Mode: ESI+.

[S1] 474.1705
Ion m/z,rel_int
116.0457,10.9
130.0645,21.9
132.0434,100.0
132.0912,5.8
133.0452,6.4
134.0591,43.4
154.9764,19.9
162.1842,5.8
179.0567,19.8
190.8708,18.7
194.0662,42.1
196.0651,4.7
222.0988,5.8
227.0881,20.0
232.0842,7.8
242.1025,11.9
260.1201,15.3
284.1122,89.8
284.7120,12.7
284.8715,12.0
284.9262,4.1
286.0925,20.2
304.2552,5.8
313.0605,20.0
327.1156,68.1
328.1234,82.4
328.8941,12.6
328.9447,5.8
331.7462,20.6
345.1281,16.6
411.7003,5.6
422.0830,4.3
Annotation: Best ion formula, uncertain: C20H24N7O7+. (p = 0.66). Eluted at 429 s.
Possible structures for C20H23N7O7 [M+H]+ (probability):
  0.32 Folinic acid, Nc1nc(=O)c2c([nH]1)NCC(CNc1ccc(C(=O)NC(CCC(=O)O)C(=O)O)cc1)N2C=O
  0.14 10-Formyltetrahydrofolate, Nc1nc2c(c(=O)[nH]1)NC(CN(C=O)c1ccc(C(=O)NC(CCC(=O)O)C(=O)O)cc1)CN2
  0.08 CN1C(=O)c2nc(N)nc(=O)n2CC1CNc1ccc(C(=O)NC(CCC(=O)O)C(=O)O)cc1
  0.04 N=c1nc(O)c2c([nH]1)N=CC(CNc1ccc(C(=O)NC(CCC(=O)O)C(=O)O)cc1)N2CO
  0.42 something else
Peaks:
  345.1281 C15H17N6O4+
  328.1234 C12H18N5O6+
  260.1201 C8H16N6O4+•
  242.1025 C12H12N5O+
  232.0842 C15H10N3+
  194.0662 C7H8N5O2+
  179.0567 C9H9NO3+•
  134.0591 C8H8NO+
  132.0434 C8H6NO+
  130.0645 C9H8N+

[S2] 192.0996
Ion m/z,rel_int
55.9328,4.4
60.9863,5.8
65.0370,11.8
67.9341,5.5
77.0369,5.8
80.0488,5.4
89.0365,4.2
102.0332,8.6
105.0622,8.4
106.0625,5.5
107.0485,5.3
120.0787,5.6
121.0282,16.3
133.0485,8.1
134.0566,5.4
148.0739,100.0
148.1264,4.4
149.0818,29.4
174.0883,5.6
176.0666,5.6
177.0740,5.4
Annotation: Best ion formula, uncertain: C11H14NO2+. (p = 0.88). Eluted at 355 s.
Peaks:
  149.0818 C9H11NO+•
  148.0739 C9H10NO+ loss of C2H4O
  121.0282 C7H5O2+ loss of C4H9N
  120.0787 C8H10N+ loss of C3H4O2
  107.0485 C7H7O+ loss of C4H7NO
  102.0332 C7H4N+ loss of C4H10O2
  80.0488 C5H6N+
  77.0369 C6H5+
  65.0370 C5H5+

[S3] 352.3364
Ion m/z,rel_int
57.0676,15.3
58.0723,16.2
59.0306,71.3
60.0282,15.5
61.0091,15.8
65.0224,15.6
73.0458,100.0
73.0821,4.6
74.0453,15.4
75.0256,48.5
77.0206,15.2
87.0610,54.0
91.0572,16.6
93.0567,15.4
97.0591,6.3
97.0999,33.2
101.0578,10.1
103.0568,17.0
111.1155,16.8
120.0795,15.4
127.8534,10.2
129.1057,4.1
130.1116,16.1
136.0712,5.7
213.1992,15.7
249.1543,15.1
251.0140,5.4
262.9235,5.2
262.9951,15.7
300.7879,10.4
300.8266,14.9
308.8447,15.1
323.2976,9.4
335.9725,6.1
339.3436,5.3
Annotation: Low-mass fragments fit 120.0795 C8H10N+, 111.1155 C8H15+, 97.0999 C7H13+. Often a marker: 120.0795 (phenylalanine immonium); isomers are possible. Eluted at 387 s.

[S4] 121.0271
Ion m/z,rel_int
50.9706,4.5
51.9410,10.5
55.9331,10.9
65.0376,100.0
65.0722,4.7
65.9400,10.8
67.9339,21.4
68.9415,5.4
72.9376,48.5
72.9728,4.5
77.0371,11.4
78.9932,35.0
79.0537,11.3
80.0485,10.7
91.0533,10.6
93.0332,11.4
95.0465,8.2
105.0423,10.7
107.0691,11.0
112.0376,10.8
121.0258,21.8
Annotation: The ion is C7H5O2+. Much of the strong signal is not assigned to this ion. Eluted at 495 s.

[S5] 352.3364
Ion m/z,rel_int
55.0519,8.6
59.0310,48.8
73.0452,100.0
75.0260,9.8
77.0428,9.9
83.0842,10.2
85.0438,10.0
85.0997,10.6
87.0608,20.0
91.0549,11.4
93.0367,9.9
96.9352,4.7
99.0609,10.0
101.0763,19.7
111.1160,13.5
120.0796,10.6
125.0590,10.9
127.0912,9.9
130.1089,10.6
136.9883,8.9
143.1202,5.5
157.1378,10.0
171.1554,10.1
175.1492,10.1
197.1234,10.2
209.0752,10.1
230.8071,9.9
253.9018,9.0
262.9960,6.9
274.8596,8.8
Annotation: Low-mass fragments fit 125.0590 C7H9O2+, 120.0796 C8H10N+, 111.1160 C8H15+, 85.0997 C6H13+, 83.0842 C6H11+. Eluted at 470 s.

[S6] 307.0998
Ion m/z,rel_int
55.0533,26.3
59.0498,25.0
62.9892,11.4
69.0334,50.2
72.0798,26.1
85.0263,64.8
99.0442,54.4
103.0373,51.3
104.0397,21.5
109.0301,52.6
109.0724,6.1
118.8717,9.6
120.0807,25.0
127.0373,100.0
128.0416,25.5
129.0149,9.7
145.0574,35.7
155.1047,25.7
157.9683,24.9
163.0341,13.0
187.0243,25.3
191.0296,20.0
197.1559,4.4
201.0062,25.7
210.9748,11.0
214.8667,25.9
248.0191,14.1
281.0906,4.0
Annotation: Mass differences fit C6H12O6 to 127.0373. Low-mass fragments fit 103.0373 C4H7O3+, 99.0442 C5H7O2+, 72.0798 C4H10N+, 69.0334 C4H5O+, 55.0533 C4H7+. Eluted at 347 s.

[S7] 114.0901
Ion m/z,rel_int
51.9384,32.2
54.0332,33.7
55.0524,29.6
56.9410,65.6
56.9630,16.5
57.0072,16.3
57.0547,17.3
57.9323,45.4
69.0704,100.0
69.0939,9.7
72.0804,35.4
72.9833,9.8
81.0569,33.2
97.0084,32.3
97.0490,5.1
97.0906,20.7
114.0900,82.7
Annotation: Likely formula C6H11NO ([M+H]+, ion C6H12NO+). Eluted at 431 s.

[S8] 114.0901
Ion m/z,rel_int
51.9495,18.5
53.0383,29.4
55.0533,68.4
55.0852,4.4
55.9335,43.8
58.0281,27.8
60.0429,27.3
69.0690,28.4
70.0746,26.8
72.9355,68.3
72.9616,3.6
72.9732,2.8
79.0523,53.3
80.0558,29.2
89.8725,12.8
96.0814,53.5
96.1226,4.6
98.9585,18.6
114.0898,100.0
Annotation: Likely formula C6H11NO ([M+H]+, ion C6H12NO+). Eluted at 469 s.

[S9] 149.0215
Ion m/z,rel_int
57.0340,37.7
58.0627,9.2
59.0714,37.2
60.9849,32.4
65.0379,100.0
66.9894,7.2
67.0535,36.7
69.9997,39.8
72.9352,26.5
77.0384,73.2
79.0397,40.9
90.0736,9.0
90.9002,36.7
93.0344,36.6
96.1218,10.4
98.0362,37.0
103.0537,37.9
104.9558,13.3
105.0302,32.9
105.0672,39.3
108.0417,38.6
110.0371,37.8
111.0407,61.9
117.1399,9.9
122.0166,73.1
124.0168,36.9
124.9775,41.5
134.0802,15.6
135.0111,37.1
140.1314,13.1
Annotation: Best ion formula, uncertain: C8H5O3+. A better scan would help confirm this. Much of the strong signal is not assigned to this ion. Eluted at 453 s.

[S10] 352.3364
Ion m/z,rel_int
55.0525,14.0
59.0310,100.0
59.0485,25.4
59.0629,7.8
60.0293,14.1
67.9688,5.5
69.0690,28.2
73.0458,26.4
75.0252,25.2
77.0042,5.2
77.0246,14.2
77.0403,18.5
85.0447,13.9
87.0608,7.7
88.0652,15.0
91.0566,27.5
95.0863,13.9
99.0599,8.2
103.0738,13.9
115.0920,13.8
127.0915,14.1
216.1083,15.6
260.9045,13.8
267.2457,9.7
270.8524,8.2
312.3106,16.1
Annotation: Low-mass fragments fit 69.0690 C5H9+, 59.0485 C3H7O+. Eluted at 493 s.

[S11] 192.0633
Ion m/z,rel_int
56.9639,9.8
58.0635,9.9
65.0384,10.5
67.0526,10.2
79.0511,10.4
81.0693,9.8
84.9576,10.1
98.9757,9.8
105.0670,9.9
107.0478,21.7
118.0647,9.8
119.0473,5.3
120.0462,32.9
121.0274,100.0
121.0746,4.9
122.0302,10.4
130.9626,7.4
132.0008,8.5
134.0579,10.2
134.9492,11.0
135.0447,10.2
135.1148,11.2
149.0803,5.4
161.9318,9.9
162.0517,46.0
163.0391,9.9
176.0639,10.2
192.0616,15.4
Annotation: Best ion formula, uncertain: C10H10NO3+. A better scan would help confirm this. Eluted at 459 s.

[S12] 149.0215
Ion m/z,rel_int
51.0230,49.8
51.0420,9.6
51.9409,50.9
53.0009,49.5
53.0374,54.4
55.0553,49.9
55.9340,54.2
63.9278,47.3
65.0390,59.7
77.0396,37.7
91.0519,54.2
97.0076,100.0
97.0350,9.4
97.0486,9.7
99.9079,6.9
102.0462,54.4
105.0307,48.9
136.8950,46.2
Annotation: Best ion formula, uncertain: C8H5O3+. A better scan would help confirm this. Eluted at 378 s.

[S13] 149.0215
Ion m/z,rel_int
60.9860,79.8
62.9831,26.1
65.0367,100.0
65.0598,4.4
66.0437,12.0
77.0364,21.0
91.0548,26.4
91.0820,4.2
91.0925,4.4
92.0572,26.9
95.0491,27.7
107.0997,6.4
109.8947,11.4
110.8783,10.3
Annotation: Best ion formula, uncertain: C8H5O3+. Much of the strong signal is not assigned to this ion. Eluted at 473 s.

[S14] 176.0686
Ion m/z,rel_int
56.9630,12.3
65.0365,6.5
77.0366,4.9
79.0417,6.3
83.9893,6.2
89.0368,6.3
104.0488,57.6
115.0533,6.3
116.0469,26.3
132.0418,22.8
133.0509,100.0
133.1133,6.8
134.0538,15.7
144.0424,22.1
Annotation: Best ion formula, uncertain: C10H10NO2+. (p = 0.55). Eluted at 381 s.
Peaks:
  144.0424 C9H6NO+ loss of CH4O
  133.0509 C8H7NO+•
  115.0533 C9H7+ loss of CH3NO2
  104.0488 C7H6N+ loss of C3H4O2
  89.0368 C7H5+ loss of C3H5NO2

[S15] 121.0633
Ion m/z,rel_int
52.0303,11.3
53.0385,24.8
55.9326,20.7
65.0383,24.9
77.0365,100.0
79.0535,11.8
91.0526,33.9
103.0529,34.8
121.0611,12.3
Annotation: The ion is C8H9O+. A better scan would help confirm this. (p = 0.96). Eluted at 406 s.
Peaks:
  103.0529 C8H7+ loss of H2O
  91.0526 C7H7+ loss of CH2O
  79.0535 C6H7+ loss of C2H2O
  65.0383 C5H5+ loss of C3H4O
  53.0385 C4H5+ loss of C4H4O

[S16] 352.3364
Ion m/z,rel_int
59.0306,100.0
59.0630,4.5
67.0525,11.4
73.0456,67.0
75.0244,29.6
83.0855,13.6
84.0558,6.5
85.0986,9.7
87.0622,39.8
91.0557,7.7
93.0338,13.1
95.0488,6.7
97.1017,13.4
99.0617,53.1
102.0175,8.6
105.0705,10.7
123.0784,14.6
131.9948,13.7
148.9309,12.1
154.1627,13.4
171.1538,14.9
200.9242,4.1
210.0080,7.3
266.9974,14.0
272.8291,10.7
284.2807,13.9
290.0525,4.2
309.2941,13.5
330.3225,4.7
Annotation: Low-mass fragments fit 102.0175 C3H4NO3+, 95.0488 C6H7O+, 93.0338 C6H5O+, 83.0855 C6H11+. Eluted at 438 s.

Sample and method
Source: Brachypodium distachyon
Mass spectrometer: 6520 Quadrupole Time-of-Flight LC/MS
Sample: material: plant growth solution; strain: Bd21 and SBW25
Title: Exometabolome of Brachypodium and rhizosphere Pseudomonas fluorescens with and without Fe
